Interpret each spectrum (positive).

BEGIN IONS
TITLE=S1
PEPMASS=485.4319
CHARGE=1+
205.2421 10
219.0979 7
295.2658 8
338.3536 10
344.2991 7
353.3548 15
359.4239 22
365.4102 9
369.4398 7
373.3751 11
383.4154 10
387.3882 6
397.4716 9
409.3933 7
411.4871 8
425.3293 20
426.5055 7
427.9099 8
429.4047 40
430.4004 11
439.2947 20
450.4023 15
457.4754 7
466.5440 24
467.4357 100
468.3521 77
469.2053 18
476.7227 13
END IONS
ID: Best ion formula, uncertain: C28H57N2O4+. A better scan would help confirm this. RT 50.3 min.

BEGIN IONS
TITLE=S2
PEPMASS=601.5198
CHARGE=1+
91.0543 6 C7H7+
93.0700 21 C7H9+
95.0857 66 C7H11+
97.1014 19 C7H13+
105.0700 8 C8H9+
107.0857 20 C8H11+
109.1013 38 C8H13+
111.0806 5 C7H11O+
111.1170 8 C8H15+
119.0856 8 C9H11+
121.1013 27 C9H13+
123.1169 21 C9H15+
133.1014 8 C10H13+
135.1170 23 C10H15+
137.1326 8 C10H17+
147.1170 6 C11H15+
149.1323 11 C11H17+
151.1480 5 C11H19+
161.1326 8 C12H17+
163.1484 6 C12H19+
175.1484 5 C13H19+
177.1637 9 C13H21+
239.2369 5 C16H31O+
245.2269 5 C18H29+
265.2529 13 C18H33O+
313.2740 5 C19H37O3+
339.2899 16 C21H39O3+
601.5190 100 precursor
END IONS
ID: Ion C39H69O4+, likely [M+H-H2O]+ of C39H70O5; structure open. Confidence 0.83. RT 50.3 min.

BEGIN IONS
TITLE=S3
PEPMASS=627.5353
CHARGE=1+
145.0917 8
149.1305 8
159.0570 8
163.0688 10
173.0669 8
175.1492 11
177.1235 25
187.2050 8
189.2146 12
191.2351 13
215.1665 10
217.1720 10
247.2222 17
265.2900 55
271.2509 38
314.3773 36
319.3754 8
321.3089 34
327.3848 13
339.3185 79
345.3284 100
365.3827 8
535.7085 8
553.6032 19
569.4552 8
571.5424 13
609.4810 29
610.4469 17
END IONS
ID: The ion is C41H71O4+. A better scan would help confirm this. RT 50.4 min.

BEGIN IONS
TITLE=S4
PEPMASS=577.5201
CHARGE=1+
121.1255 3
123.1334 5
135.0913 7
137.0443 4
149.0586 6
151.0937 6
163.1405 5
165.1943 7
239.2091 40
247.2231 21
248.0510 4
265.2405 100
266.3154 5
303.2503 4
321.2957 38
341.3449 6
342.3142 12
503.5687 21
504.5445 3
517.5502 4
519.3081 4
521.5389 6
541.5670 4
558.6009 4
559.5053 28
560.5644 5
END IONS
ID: The ion is C37H69O4+. A better scan would help confirm this. RT 50.4 min.

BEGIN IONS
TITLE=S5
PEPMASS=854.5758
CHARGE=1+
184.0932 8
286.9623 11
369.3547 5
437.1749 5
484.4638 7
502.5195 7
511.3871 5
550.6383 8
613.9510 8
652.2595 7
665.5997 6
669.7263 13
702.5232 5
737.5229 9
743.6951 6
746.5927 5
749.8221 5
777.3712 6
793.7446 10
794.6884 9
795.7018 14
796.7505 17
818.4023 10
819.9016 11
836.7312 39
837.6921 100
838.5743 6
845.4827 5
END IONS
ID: Best ion formula, uncertain: C43H85NO13P+. This ion alone may not settle the call. Much of the strong signal is not assigned to this ion. RT 50.5 min.

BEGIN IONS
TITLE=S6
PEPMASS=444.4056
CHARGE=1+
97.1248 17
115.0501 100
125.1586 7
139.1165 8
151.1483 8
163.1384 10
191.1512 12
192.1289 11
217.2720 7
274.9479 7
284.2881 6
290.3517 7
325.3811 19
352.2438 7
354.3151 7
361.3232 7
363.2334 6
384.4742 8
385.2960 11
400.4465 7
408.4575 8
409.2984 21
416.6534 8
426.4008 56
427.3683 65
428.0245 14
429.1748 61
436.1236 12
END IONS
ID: Best ion formula, uncertain: C26H54NO4+. RT 50.5 min.

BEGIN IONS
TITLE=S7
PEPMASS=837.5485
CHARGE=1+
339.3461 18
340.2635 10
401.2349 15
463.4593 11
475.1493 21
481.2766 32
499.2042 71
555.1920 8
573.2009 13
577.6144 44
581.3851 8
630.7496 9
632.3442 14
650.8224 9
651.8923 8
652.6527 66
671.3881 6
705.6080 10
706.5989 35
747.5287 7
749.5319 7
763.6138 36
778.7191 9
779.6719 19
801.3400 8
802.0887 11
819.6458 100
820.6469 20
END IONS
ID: Best ion formula, uncertain: C43H82O13P+. This ion alone may not settle the call. Much of the strong signal is not assigned to this ion. RT 50.6 min.

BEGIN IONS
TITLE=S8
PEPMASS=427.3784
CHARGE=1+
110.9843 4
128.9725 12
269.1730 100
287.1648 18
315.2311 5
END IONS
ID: The ion is C26H51O4+. A better scan would help confirm this. Much of the strong signal is not assigned to this ion. RT 50.7 min.

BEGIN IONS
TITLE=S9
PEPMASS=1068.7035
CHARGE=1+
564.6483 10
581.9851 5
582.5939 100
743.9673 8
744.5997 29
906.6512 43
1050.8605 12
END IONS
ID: Precursor loses C6H10O5 to 906.6512, C12H20O10 to 744.5997. RT 50.8 min.

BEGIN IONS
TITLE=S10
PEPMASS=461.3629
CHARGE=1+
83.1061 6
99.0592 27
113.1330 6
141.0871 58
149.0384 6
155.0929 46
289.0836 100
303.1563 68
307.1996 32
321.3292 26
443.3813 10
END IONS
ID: Small ions: 155.0929 C6H11N4O+, 113.1330 C8H17+. RT 51.1 min.

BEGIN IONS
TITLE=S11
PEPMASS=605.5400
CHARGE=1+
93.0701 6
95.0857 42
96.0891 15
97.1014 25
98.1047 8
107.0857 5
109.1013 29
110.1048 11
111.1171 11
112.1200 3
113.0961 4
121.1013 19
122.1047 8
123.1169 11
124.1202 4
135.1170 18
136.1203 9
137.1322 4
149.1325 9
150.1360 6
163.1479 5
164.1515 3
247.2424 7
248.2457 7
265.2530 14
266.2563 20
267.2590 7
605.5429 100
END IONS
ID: Small ions: 163.1479 C12H19+, 149.1325 C11H17+, 137.1322 C10H17+, 135.1170 C10H15+, 123.1169 C9H15+, 121.1013 C9H13+, 111.1171 C8H15+, 109.1013 C8H13+, 107.0857 C8H11+, 97.1014 C7H13+, 95.0857 C7H11+, 93.0701 C7H9+. RT 51.3 min.

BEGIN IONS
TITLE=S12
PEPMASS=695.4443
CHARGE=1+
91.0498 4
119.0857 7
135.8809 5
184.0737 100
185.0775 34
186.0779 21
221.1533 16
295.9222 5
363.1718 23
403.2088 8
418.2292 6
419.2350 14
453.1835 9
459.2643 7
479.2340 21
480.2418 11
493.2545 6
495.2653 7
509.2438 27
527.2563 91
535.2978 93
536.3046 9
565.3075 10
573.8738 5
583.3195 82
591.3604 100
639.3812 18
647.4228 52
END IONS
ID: Precursor loses C4H8 to 639.3812. Small ions: 119.0857 C9H11+. RT 51.5 min.

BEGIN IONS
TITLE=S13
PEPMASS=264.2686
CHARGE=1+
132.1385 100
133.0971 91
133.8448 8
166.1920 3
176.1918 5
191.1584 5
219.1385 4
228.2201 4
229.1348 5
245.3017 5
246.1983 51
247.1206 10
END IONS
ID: No annotation. RT 51.5 min.

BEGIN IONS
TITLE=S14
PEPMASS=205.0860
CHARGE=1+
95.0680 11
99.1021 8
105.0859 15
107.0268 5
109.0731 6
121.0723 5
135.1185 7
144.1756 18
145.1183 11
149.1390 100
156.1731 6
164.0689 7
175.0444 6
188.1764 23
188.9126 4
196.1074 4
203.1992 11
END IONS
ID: Not annotated. RT 51.6 min.

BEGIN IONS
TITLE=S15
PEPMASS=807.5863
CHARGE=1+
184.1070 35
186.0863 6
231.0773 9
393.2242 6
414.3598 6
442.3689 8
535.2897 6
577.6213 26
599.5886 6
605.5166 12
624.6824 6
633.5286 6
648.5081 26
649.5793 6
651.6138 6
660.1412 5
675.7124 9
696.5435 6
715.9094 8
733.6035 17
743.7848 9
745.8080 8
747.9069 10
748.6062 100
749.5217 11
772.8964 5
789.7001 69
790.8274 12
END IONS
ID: Best ion formula, uncertain: C42H84N2O10P+. A better scan would help confirm this. RT 51.7 min.

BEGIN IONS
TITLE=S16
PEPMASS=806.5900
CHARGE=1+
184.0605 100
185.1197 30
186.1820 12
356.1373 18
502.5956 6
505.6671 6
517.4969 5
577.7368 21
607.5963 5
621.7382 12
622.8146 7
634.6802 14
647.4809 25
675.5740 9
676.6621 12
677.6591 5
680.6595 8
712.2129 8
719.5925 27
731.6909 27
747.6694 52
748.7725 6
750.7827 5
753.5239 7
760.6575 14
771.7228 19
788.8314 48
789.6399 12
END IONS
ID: The ion is C43H85NO10P+. A better scan would help confirm this. Much of the strong signal is not assigned to this ion. RT 51.9 min.

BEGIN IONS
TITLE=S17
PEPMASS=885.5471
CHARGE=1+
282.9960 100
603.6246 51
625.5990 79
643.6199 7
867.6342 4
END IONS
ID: The ion is C45H83NaO13P+. A better scan would help confirm this. RT 51.9 min.

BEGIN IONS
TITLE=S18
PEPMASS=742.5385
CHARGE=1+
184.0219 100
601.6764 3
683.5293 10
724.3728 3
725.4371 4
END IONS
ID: Candidate ion formulas, none certain: C41H77NO8P+ (68% of fragment height). RT 52.1 min.

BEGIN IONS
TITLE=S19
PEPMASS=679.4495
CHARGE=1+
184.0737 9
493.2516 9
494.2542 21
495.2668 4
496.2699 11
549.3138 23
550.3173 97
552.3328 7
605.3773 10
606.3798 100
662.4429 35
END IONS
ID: Unknown. RT 52.2 min.

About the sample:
Organism: Homo sapiens
Instrument: LTQ Orbitrap Velos
Preparation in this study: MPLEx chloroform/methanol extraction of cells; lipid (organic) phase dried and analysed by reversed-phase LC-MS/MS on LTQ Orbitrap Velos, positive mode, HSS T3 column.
Treatment: mock infection
Method: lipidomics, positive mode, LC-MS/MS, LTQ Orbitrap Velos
Extract: MPLEx chloroform/methanol, lipid phase
Time: 0 h
Material: primary human airway epithelial cells
Dataset: Primary human airway epithelial cells lipidome response to an icMERS coronavirus
Keywords: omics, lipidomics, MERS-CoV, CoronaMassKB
